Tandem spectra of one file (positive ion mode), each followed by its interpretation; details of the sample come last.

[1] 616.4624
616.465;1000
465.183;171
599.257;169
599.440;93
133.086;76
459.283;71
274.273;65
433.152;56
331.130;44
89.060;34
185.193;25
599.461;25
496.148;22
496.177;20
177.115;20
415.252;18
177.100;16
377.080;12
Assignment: Composition C30H66NO11+; not identified further. RT 1.1 min.

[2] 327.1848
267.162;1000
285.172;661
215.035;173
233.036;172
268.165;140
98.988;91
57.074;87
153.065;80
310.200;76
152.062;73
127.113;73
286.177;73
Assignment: Reads as metal adduct ion. RT 1.5 min.

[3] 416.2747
399.251;1000 C18H40O7P+ (loss of NH3)
299.162;268 C12H28O6P+
199.073;160 C6H16O5P+
Assignment: Ion formula probably C18H43NO7P+. This ion alone may not settle the call. RT 1.2 min.

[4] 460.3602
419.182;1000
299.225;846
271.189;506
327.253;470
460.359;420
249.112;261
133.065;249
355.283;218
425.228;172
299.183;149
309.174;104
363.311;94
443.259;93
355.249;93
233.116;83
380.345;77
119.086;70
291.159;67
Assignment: Ion formula probably C25H50NO6+. A better scan would help confirm this. RT 1.5 min.

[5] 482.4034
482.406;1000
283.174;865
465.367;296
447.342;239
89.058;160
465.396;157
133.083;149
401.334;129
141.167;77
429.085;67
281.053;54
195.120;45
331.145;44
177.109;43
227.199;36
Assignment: Composition C25H56NO7+; not identified further. A better scan would help confirm this. RT 1.4 min.

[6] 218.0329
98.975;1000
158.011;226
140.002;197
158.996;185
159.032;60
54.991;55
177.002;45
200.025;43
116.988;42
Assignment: Probably not a sample metabolite as such: calcium adduct ion, CaC6H12NO5+. RT 1.4 min.

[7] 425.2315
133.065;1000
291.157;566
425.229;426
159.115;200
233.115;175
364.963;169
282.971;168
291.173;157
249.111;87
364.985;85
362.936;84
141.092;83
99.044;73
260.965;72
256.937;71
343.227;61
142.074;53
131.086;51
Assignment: Ion formula probably C26H33O5+. A better scan would help confirm this. RT 1.3 min.

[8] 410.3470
393.318;1000 C21H45O6+ (loss of NH3)
410.347;482 C21H48NO6+ precursor
239.149;370 C10H23O6+
177.116;178
133.085;164
350.170;159
368.177;115
268.164;99
267.165;79
149.029;59
163.114;47
Assignment: C21H48NO6+; most likely C21H44O6 as [M+NH4]+. No structure assigned. Class: Organooxygen compounds. A better scan would help confirm this. RT 1.5 min.
Ranked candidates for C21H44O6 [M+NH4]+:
  2-[2-[2-[2-(2-undecoxyethoxy)ethoxy]ethoxy]ethoxy]ethanol, CCCCCCCCCCCOCCOCCOCCOCCOCCO 0.34
  CCCCCCC(C)CCCOCCOCCOCCOCCOCCO 0.09
  CCCCCCCC(C)CCOCCOCCOCCOCCOCCO 0.09
  CC(C)CCCCCCCCOCCOCCOCCOCCOCCO 0.04
  CCCCC(CC)CCCCOCCOCCOCCOCCOCCO 0.03
  none of these 0.41

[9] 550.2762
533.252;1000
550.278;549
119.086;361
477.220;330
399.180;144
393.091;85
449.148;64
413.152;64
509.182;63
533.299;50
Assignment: Precursor loses NH3 to 533.252. By mass alone: 119.086 C9H11+. Candidate ion formulas, none certain: C27H40N3O9+ (62% of fragment height). RT 1.4 min.

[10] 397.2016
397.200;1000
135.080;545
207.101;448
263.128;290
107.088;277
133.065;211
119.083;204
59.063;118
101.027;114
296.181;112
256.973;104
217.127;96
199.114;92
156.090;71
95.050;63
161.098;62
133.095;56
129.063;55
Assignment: By mass alone: 95.050 C6H7O+. RT 1.5 min.

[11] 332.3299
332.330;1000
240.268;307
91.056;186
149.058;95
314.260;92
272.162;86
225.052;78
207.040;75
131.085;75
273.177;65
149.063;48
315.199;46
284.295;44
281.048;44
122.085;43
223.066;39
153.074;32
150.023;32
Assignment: Benzyl-dimethyl-tetradecylammonium, CCCCCCCCCCCCCC[N+](C)(C)Cc1ccccc1 or a close isomer (C23H42N, [M]+). RT 1.4 min.

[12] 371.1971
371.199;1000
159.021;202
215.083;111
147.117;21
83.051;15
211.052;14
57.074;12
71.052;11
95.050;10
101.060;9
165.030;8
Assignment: Reads as metal adduct ion. RT 1.3 min.

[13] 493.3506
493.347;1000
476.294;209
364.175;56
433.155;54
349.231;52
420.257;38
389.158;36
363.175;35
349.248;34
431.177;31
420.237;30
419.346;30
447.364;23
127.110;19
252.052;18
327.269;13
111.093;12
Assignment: Composition C27H50NaO6+; not identified further. A better scan would help confirm this. RT 1.5 min.

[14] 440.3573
440.357;1000 C22H50NO7+ precursor
423.331;797 C22H47O7+ (loss of NH3)
273.149;373
177.112;207 C8H17O4+
289.140;195
133.065;182 C9H9O+
133.086;142 C6H13O3+
283.177;138 C12H27O7+
89.063;107
139.082;104
283.194;66
123.084;57
185.191;54 C12H25O+
85.111;51
241.156;49
423.216;49
229.218;48 C14H29O2+
339.227;44
Assignment: Tentatively CCCCCCCCCCOCCOCCOCCOCCOCCOCCO or a related isomer (C22H46O7, [M+NH4]+). Class: Organooxygen compounds. RT 1.2 min.
Ranked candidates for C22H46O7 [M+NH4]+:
  CCCCCCCCCCOCCOCCOCCOCCOCCOCCO 0.55
  CC(C)CCCCCCCOCCOCCOCCOCCOCCOCCO 0.04
  CCCCCC(CCC)COCCOCCOCCOCCOCCOCCO 0.03
  none of these 0.38

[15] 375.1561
375.156;1000 C22H24NaO4+ precursor
157.100;979
173.058;895 C9H10NaO2+
142.076;612
256.964;485
225.090;356
141.068;200
274.969;148
229.927;88
98.976;79
155.081;74
143.082;71
129.068;68
Assignment: C22H24NaO4+; most likely C22H24O4 as [M+Na]+. No structure assigned. RT 1.5 min.

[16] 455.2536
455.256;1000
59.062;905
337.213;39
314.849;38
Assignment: Ion formula probably C26H35N2O5+. This ion alone may not settle the call. RT 1.2 min.

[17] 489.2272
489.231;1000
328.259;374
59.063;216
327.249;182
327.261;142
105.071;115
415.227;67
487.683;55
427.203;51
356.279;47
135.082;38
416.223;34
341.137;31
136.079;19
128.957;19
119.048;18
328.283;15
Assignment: Precursor loses C2H2O3 to 415.227. By mass alone: 135.082 C9H11O+, 105.071 C8H9+. RT 1.5 min.

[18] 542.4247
542.424;1000 C27H60NO9+ precursor
371.228;301 C16H35O9+
525.398;115 C27H57O9+ (loss of NH3)
501.177;86
133.086;72 C6H13O3+
89.060;50 C4H9O2+
177.113;47 C8H17O4+
88.114;26
249.112;21
265.161;19
525.193;19
353.218;19
540.759;14
525.176;13
Assignment: Ion formula probably C27H60NO9+. Class: Organooxygen compounds. RT 1.3 min.
Ranked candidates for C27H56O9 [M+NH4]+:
  CCCCCCCCCCCOCCOCCOCCOCCOCCOCCOCCOCCO 0.20
  CCCCCCCCCC(C)OCCOCCOCCOCCOCCOCCOCCOCCO (in silico) 0.06
  none of these 0.74

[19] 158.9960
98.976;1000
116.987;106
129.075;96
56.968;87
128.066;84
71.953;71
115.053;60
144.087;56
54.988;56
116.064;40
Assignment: Reads as inorganic or metal-containing ion. RT 1.4 min.

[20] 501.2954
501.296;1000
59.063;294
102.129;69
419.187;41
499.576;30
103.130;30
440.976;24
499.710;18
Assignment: Ion formula probably C28H41N2O6+. This ion alone may not settle the call. RT 1.3 min.

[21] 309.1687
133.065;1000 C9H9O+
231.101;712 C14H15O3+ (loss of C3H10O2)
249.113;263 C14H17O4+ (loss of C3H8O)
292.246;262
159.121;105
159.080;99 C11H11O+
79.057;93
144.091;79
105.069;76 C8H9+
123.083;58
187.116;54
Assignment: C17H25O5+; most likely C17H24O5 as [M+H]+. No structure assigned. RT 1.3 min.

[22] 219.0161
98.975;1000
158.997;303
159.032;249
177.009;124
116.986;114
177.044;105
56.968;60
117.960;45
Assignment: Reads as metal adduct ion. RT 1.4 min.

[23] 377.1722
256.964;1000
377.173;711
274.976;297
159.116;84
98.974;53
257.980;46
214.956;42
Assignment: Composition C22H26NaO4+; not identified further. This ion alone may not settle the call. Some main peaks are unassigned, so the spectrum may be mixed. RT 1.5 min.

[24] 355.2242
355.224;1000 C21H32NaO3+ precursor
199.073;302 C11H12NaO2+
255.136;269 C15H20NaO2+
299.162;180 C17H24NaO3+ (loss of C4H8)
149.024;120 C8H5O3+
57.073;110
127.112;74 C8H15O+
231.070;56
143.010;53 C7H4NaO2+
279.152;37
101.101;28
59.061;25
234.890;22
98.985;22
95.088;21
119.089;20
71.087;19
101.095;15 C6H13O+
Assignment: Ion formula probably C21H32NaO3+. A better scan would help confirm this. RT 1.2 min.

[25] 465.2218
465.225;1000 C26H34NaO6+ precursor
405.165;338 C23H26NaO5+ (loss of C3H8O)
448.174;227
392.109;106
391.111;41
161.037;38
336.048;28
338.977;17
335.044;17
162.040;15
233.116;15
Assignment: Ion formula probably C26H34NaO6+. This ion alone may not settle the call. RT 1.4 min.

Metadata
Sample origin: Homo sapiens
Study design: Human vitreous was collected during surgery from patients with different eye diseases and profiled for amino acids and lipids. The design compares diagnosis groups: epiretinal membrane, proliferative diabetic retinopathy and retinal detachment. No treatments were applied.
Clinical group: retinal detachment
Method: positive mode
Material: vitreous body
Dataset: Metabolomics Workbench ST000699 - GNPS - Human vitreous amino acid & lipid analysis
Tags: Metabolomics Workbench, ST000699, MS analysis
Repository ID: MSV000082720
